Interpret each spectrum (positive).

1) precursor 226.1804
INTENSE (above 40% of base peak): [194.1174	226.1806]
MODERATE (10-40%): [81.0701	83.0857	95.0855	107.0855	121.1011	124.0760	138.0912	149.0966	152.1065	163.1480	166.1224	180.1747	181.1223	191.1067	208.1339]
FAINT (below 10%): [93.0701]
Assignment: Composition C13H24NO2+; not identified further. (p = 0.94). Retention time: 6.2 min.
Peaks: 81.0701 = C6H9+ (loss of C7H15NO2) | 83.0857 = C6H11+ (loss of C7H13NO2) | 93.0701 = C7H9+ (loss of C6H15NO2) | 95.0855 = C7H11+ (loss of C6H13NO2) | 107.0855 = C8H11+ (loss of C5H13NO2) | 121.1011 = C9H13+ (loss of C4H11NO2) | 124.0760 = C7H10NO+ (loss of C6H14O) | 138.0912 = C8H12NO+ (loss of C5H12O) | 149.0966 = C10H13O+ (loss of C3H11NO) | 152.1065 = C9H14NO+ (loss of C4H10O) | 163.1480 = C12H19+ (loss of CH5NO2) | 166.1224 = C10H16NO+ (loss of C3H8O) | 180.1747 = C12H22N+ (loss of CH2O2) | 181.1223 = C11H17O2+ (loss of C2H7N) | 226.1806 = precursor

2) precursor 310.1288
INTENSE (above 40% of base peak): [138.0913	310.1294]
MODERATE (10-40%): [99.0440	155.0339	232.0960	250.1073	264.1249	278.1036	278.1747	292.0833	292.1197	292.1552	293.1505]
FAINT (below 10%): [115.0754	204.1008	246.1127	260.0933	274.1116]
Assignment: Ion C15H20NO6+, likely [M+H]+ of C15H19NO6; structure open. A better scan would help confirm this. (p = 0.84). Retention time: 4.2 min.
Peaks: 99.0440 = C5H7O2+ | 115.0754 = C6H11O2+ (loss of C9H9NO4) | 138.0913 = C8H12NO+ (loss of C7H8O5) | 155.0339 = C7H7O4+ (loss of C8H13NO2) | 232.0960 = C13H14NO3+ (loss of C2H6O3) | 246.1127 = C14H16NO3+ (loss of CH2O2 + H2O) | 250.1073 = C13H16NO4+ (loss of C2H4O2) | 310.1294 = precursor

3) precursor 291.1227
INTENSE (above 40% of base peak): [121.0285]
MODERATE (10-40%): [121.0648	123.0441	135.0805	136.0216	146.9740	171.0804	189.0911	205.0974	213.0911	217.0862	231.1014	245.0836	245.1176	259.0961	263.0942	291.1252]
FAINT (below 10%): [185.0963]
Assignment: Ion C16H19O5+, likely [M+H]+ of C16H18O5; structure open. (p = 0.82). Retention time: 6.9 min.
Peaks: 121.0285 = C7H5O2+ (loss of C9H14O3) | 121.0648 = C8H9O+ (loss of C8H10O4) | 123.0441 = C7H7O2+ (loss of C9H12O3) | 135.0805 = C9H11O+ (loss of C7H8O4) | 171.0804 = C12H11O+ (loss of C4H8O4) | 185.0963 = C13H13O+ (loss of C3H6O4) | 189.0911 = C12H13O2+ (loss of C4H6O3) | 213.0911 = C14H13O2+ (loss of C2H6O3) | 217.0862 = C13H13O3+ (loss of C3H6O2) | 231.1014 = C14H15O3+ (loss of C2H4O2) | 245.1176 = C15H17O3+ (loss of CH2O2) | 259.0961 = C15H15O4+ (loss of CH4O) | 291.1252 = precursor

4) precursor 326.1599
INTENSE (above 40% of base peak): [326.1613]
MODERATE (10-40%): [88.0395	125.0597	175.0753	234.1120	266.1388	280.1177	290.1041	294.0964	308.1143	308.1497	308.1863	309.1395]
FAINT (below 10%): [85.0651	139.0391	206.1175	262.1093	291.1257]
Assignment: Tentative composition C16H24NO6+. (p = 0.84). Retention time: 3.8 min.
Peaks: 85.0651 = C5H9O+ | 88.0395 = C3H6NO2+ | 125.0597 = C7H9O2+ | 139.0391 = C7H7O3+ (loss of C9H17NO3) | 175.0753 = C11H11O2+ (loss of C5H13NO4) | 206.1175 = C12H16NO2+ (loss of C4H8O4) | 234.1120 = C13H16NO3+ (loss of C3H8O3) | 266.1388 = C14H20NO4+ (loss of C2H4O2) | 280.1177 = C14H18NO5+ (loss of C2H6O) | 308.1497 = C16H22NO5+ (loss of H2O) | 326.1613 = precursor

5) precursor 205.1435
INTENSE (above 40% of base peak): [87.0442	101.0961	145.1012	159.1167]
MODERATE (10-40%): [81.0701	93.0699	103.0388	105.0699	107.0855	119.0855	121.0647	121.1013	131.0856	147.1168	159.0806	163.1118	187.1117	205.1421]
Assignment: Tentative composition C10H21O4+. (p = 0.81). Retention time: 7.8 min.
Peaks: 81.0701 = C6H9+ (loss of C4H12O4) | 87.0442 = C4H7O2+ (loss of C6H14O2) | 93.0699 = C7H9+ (loss of C3H12O4) | 101.0961 = C6H13O+ (loss of C4H8O3) | 103.0388 = C4H7O3+ (loss of C6H14O) | 105.0699 = C8H9+ (loss of C2H12O4) | 107.0855 = C8H11+ (loss of C2H10O4) | 119.0855 = C9H11+ (loss of CH10O4) | 121.0647 = C8H9O+ (loss of C2H12O3) | 121.1013 = C9H13+ (loss of CH8O4) | 205.1421 = precursor

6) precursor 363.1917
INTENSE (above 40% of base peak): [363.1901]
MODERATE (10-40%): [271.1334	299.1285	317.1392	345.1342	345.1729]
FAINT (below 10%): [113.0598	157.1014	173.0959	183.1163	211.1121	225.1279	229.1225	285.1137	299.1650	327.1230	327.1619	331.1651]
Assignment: Likely calcium adduct ion: CaC13H34NO6Na+. (p = 0.65). Retention time: 5.4 min.

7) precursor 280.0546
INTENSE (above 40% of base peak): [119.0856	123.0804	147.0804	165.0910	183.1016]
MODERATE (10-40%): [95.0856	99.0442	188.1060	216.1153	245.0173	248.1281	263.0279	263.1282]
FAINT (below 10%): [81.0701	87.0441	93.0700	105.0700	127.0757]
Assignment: Ion C10H19BrNO3+, likely [M+NH4]+ of C10H15BrO3; structure open. (p = 0.89). Retention time: 6.4 min.
Peaks: 81.0701 = C6H9+ (loss of C4H10BrNO3) | 87.0441 = C4H7O2+ (loss of C6H12BrNO) | 93.0700 = C7H9+ (loss of C3H10BrNO3) | 95.0856 = C7H11+ (loss of C3H8BrNO3) | 99.0442 = C5H7O2+ (loss of C5H12BrNO) | 105.0700 = C8H9+ (loss of C2H10BrNO3) | 119.0856 = C9H11+ (loss of CH8BrNO3) | 123.0804 = C8H11O+ (loss of C2H8BrNO2) | 127.0757 = C7H11O2+ (loss of C3H8BrNO) | 147.0804 = C10H11O+ (loss of H8BrNO2) | 245.0173 = C10H14BrO2+ (loss of H2O + NH3) | 263.0279 = C10H16BrO3+ (loss of NH3)

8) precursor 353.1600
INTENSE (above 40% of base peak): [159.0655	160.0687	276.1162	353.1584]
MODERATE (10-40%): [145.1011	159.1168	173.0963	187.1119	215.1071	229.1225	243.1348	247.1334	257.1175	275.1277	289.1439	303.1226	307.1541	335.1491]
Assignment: Tentative composition C18H25O7+. (p = 0.81). Retention time: 6.5 min.
Peaks: 145.1011 = C11H13+ | 159.0655 = C7H11O4+ (loss of C11H14O3) | 159.1168 = C12H15+ (loss of C6H10O7) | 173.0963 = C12H13O+ (loss of C6H12O6) | 187.1119 = C13H15O+ (loss of C5H10O6) | 215.1071 = C14H15O2+ (loss of C4H10O5) | 229.1225 = C15H17O2+ (loss of C3H8O5) | 247.1334 = C15H19O3+ (loss of C3H6O4) | 257.1175 = C16H17O3+ (loss of C2H8O4) | 275.1277 = C16H19O4+ (loss of C2H6O3) | 289.1439 = C17H21O4+ (loss of CH2O2 + H2O) | 303.1226 = C17H19O5+ (loss of CH6O2) | 307.1541 = C17H23O5+ (loss of CH2O2) | 335.1491 = C18H23O6+ (loss of H2O) | 353.1584 = precursor

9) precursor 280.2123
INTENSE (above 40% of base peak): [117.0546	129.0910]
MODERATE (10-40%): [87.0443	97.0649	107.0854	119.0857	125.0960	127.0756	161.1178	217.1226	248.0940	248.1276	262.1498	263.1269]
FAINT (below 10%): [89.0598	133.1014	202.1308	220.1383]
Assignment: Candidate ion formulas, none certain: C13H30NO5+ (62% of fragment height). Low-mass fragments fit 89.0598 C4H9O2+. Retention time: 7.1 min.

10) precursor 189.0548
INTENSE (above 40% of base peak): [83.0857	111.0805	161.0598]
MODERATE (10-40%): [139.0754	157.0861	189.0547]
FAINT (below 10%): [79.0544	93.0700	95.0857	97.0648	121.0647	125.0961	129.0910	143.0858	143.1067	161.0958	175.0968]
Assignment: Composition C11H9O3+; not identified further. Much of the strong signal is not assigned to this ion. Retention time: 6.1 min.

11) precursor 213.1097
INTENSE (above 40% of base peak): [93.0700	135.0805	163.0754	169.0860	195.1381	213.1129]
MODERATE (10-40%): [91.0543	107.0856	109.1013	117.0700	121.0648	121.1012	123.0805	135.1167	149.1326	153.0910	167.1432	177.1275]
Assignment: Tentative composition C9H18NaO4+. (p = 0.66). Retention time: 7.0 min.
Peaks: 91.0543 = C7H7+ (loss of C2H11NaO4) | 93.0700 = C7H9+ (loss of C2H9NaO4) | 107.0856 = C8H11+ (loss of CH7NaO4) | 109.1013 = C8H13+ (loss of CH5NaO4) | 117.0700 = C9H9+ (loss of H9NaO4) | 121.0648 = C8H9O+ (loss of CH9NaO3) | 121.1012 = C9H13+ (loss of H5NaO4) | 123.0805 = C8H11O+ (loss of CH7NaO3) | 135.0805 = C9H11O+ (loss of H7NaO3) | 153.0910 = C9H13O2+ (loss of H5NaO2)

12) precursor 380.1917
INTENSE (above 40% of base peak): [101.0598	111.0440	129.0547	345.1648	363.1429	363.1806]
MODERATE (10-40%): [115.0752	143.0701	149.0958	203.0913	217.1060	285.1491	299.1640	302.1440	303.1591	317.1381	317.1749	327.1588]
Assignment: Composition C16H30NO9+; not identified further. A better scan would help confirm this. Retention time: 6.8 min.

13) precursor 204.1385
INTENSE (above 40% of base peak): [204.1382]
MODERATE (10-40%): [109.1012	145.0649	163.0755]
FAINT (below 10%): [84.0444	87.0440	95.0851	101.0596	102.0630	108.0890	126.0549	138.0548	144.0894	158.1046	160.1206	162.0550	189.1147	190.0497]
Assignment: Ion C13H18NO+, likely [M+H]+ of C13H17NO; structure open. Retention time: 7.3 min.

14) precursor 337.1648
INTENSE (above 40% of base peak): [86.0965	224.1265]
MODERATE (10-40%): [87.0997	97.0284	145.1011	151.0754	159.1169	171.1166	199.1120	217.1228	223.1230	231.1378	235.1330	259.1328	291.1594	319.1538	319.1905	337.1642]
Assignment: Precursor loses H2O to 319.1538, CH2O2 to 291.1594. Low-mass fragments fit 171.1166 C13H15+, 159.1169 C12H15+, 151.0754 C9H11O2+, 145.1011 C11H13+, 97.0284 C5H5O2+, 86.0965 C5H12N+. Retention time: 7.7 min.

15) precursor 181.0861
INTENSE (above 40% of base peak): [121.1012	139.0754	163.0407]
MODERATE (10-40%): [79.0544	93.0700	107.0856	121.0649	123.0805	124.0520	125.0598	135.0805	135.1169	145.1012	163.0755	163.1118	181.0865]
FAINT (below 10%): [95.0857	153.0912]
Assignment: Ion C10H13O3+, likely [M+H]+ of C10H12O3; structure open. (p = 0.98). Retention time: 5.9 min.
Peaks: 79.0544 = C6H7+ (loss of C4H6O3) | 93.0700 = C7H9+ (loss of C3H4O3) | 95.0857 = C7H11+ (loss of C3H2O3) | 107.0856 = C8H11+ (loss of C2H2O3) | 121.0649 = C8H9O+ (loss of C2H4O2) | 123.0805 = C8H11O+ (loss of C2H2O2) | 124.0520 = C7H8O2+• | 125.0598 = C7H9O2+ (loss of C3H4O) | 135.0805 = C9H11O+ (loss of CH2O2) | 139.0754 = C8H11O2+ (loss of C2H2O) | 153.0912 = C9H13O2+ (loss of CO) | 163.0755 = C10H11O2+ (loss of H2O) | 181.0865 = precursor

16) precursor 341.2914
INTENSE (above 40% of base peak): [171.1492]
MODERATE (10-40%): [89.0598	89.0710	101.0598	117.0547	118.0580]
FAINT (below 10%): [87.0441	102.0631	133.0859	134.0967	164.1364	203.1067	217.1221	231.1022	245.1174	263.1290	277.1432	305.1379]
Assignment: Tentative composition C18H37N4O2+. (p = 0.88). Retention time: 5.6 min.
Peaks: 89.0710 = C3H9N2O+ | 101.0598 = C5H9O2+ | 134.0967 = C9H12N+ | 171.1492 = C9H19N2O+ (loss of C9H18N2O)

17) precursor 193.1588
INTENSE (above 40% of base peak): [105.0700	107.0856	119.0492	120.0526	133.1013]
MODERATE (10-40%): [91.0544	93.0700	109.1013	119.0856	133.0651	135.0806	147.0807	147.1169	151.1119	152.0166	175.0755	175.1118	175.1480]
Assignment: Composition C13H21O+; not identified further. (p = 1.00). Retention time: 6.3 min.
Peaks: 91.0544 = C7H7+ (loss of C6H14O) | 93.0700 = C7H9+ (loss of C6H12O) | 105.0700 = C8H9+ (loss of C5H12O) | 107.0856 = C8H11+ (loss of C5H10O) | 109.1013 = C8H13+ (loss of C5H8O) | 119.0856 = C9H11+ (loss of C4H10O) | 133.1013 = C10H13+ (loss of C3H8O) | 135.0806 = C9H11O+ (loss of C4H10) | 147.1169 = C11H15+ (loss of C2H6O) | 151.1119 = C10H15O+ (loss of C3H6) | 175.1480 = C13H19+ (loss of H2O)

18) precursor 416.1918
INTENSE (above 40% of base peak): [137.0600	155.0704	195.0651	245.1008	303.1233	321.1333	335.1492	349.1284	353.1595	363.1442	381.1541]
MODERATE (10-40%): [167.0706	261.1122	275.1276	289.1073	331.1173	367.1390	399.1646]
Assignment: Ion C19H30NO9+, likely [M+NH4]+ of C19H26O9; structure open. (p = 0.90). Retention time: 5.6 min.
Peaks: 137.0600 = C8H9O2+ | 155.0704 = C8H11O3+ | 167.0706 = C9H11O3+ | 195.0651 = C10H11O4+ | 275.1276 = C16H19O4+ (loss of C3H11NO5) | 289.1073 = C16H17O5+ (loss of C3H13NO4) | 303.1233 = C17H19O5+ (loss of C2H11NO4) | 321.1333 = C17H21O6+ (loss of C2H9NO3) | 331.1173 = C18H19O6+ (loss of CH11NO3) | 335.1492 = C18H23O6+ (loss of CH7NO3) | 349.1284 = C18H21O7+ (loss of CH9NO2) | 353.1595 = C18H25O7+ (loss of CH5NO2) | 363.1442 = C19H23O7+ (loss of 2 H2O + NH3) | 367.1390 = C18H23O8+ (loss of CH7NO) | 381.1541 = C19H25O8+ (loss of H2O + NH3) | 399.1646 = C19H27O9+ (loss of NH3)

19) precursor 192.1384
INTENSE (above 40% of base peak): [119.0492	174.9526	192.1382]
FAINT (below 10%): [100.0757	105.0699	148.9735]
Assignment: Composition C12H18NO+; not identified further. Retention time: 5.4 min.

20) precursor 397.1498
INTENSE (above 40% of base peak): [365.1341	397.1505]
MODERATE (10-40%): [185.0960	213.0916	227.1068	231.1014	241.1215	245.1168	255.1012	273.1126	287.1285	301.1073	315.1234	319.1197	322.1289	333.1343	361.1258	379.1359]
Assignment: Ion C19H25O9+, likely [M+H]+ of C19H24O9; structure open. (p = 0.95). Retention time: 4.8 min.
Peaks: 185.0960 = C13H13O+ | 213.0916 = C14H13O2+ (loss of C5H12O7) | 227.1068 = C15H15O2+ (loss of C4H10O7) | 231.1014 = C14H15O3+ (loss of C5H10O6) | 241.1215 = C16H17O2+ (loss of C3H8O7) | 245.1168 = C15H17O3+ (loss of C4H8O6) | 255.1012 = C16H15O3+ (loss of C3H10O6) | 273.1126 = C16H17O4+ (loss of C3H8O5) | 287.1285 = C17H19O4+ (loss of C2H6O5) | 301.1073 = C17H17O5+ (loss of C2H8O4) | 315.1234 = C18H19O5+ (loss of CH6O4) | 333.1343 = C18H21O6+ (loss of CH2O2 + H2O) | 397.1505 = precursor

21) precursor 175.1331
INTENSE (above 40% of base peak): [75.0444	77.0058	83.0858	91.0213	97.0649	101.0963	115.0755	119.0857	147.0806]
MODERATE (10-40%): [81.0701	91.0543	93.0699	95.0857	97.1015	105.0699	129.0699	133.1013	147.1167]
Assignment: Ion C9H19O3+, likely [M+H]+ of C9H18O3; structure open. (p = 0.79). Retention time: 5.8 min.
Peaks: 75.0444 = C3H7O2+ (loss of C6H12O) | 81.0701 = C6H9+ (loss of C3H10O3) | 83.0858 = C6H11+ (loss of C3H8O3) | 91.0543 = C7H7+ (loss of C2H12O3) | 93.0699 = C7H9+ (loss of C2H10O3) | 95.0857 = C7H11+ (loss of C2H8O3) | 97.0649 = C6H9O+ (loss of C3H10O2) | 97.1015 = C7H13+ (loss of C2H6O3) | 101.0963 = C6H13O+ (loss of C3H6O2) | 105.0699 = C8H9+ (loss of CH10O3) | 115.0755 = C6H11O2+ (loss of C3H8O)

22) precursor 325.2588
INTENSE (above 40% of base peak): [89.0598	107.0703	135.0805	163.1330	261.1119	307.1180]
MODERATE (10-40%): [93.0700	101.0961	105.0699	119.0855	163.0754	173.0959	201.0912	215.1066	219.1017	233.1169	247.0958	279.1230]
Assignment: Tentative composition C16H37O6+. Retention time: 4.9 min.

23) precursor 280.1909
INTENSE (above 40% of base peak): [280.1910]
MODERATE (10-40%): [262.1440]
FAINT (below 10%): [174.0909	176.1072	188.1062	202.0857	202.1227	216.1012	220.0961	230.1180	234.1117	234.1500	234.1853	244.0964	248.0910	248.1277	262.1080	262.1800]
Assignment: Tentative composition C16H26NO3+. Retention time: 3.7 min.

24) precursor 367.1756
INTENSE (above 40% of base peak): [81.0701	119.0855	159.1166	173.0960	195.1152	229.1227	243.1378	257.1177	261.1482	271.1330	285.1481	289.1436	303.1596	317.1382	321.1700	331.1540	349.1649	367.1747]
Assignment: Ion C19H27O7+, likely [M+H]+ of C19H26O7; structure open. (p = 0.93). Retention time: 6.8 min.
Peaks: 81.0701 = C6H9+ | 119.0855 = C9H11+ | 159.1166 = C12H15+ | 173.0960 = C12H13O+ (loss of C7H14O6) | 229.1227 = C15H17O2+ (loss of C4H10O5) | 243.1378 = C16H19O2+ (loss of C3H8O5) | 257.1177 = C16H17O3+ (loss of C3H10O4) | 261.1482 = C16H21O3+ (loss of C3H6O4) | 271.1330 = C17H19O3+ (loss of C2H8O4) | 285.1481 = C18H21O3+ (loss of CH6O4) | 289.1436 = C17H21O4+ (loss of C2H6O3) | 303.1596 = C18H23O4+ (loss of CH2O2 + H2O) | 317.1382 = C18H21O5+ (loss of CH6O2) | 321.1700 = C18H25O5+ (loss of CH2O2) | 331.1540 = C19H23O5+ (loss of 2 H2O) | 349.1649 = C19H25O6+ (loss of H2O) | 367.1747 = precursor

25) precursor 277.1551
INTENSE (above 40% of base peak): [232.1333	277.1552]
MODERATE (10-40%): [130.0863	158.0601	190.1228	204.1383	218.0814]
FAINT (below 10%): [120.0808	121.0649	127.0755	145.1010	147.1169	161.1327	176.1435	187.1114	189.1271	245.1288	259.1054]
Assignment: Tentative composition C15H21N2O3+. (p = 0.84). Retention time: 4.4 min.
Peaks: 120.0808 = C8H10N+ (loss of C7H11NO3) | 121.0649 = C8H9O+ (loss of C7H12N2O2) | 127.0755 = C7H11O2+ (loss of C8H10N2O) | 130.0863 = C6H12NO2+ (loss of C9H9NO) | 145.1010 = C11H13+ (loss of C4H8N2O3) | 147.1169 = C11H15+ (loss of C4H6N2O3) | 158.0601 = C10H8NO+ (loss of C5H13NO2) | 161.1327 = C12H17+ (loss of C3H4N2O3) | 176.1435 = C12H18N+ (loss of C3H3NO3) | 187.1114 = C13H15O+ (loss of C2H6N2O2) | 189.1271 = C13H17O+ (loss of C2H4N2O2) | 190.1228 = C12H16NO+ (loss of C3H5NO2) | 204.1383 = C13H18NO+ (loss of C2H3NO2) | 218.0814 = C12H12NO3+ (loss of C3H9N) | 232.1333 = C14H18NO2+ (loss of CH3NO) | 245.1288 = C14H17N2O2+ (loss of CH4O) | 277.1552 = precursor

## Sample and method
Source given for the study: environmental samples
Acquired on: Q Exactive
Preparation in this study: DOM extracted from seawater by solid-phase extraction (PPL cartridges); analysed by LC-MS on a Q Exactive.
Sample metadata: extract: solid-phase extraction (PPL); material: coral reef seawater dissolved organic matter; setting: coral reef; method: Q Exactive LC-MS
Dataset: DOM - Curacao Coral Reef
